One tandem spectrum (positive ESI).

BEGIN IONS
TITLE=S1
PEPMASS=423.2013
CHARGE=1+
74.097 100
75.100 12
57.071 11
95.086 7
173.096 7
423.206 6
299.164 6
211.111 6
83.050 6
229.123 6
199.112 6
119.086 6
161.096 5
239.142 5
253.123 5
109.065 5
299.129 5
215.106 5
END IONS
Tentative composition C22H31O8+. This ion alone may not settle the call. Much of the strong signal is not assigned to this ion. Elutes at 6.4 min.

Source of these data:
Source given for the study: environmental samples
Mass spectrometer: Q Exactive HF
Preparation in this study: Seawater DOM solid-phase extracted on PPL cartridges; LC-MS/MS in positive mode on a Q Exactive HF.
Sample: extract: PPL solid-phase extraction; method: LC-MS/MS positive mode, Q Exactive HF; material: seawater dissolved organic matter; setting: ocean cast 12
Project: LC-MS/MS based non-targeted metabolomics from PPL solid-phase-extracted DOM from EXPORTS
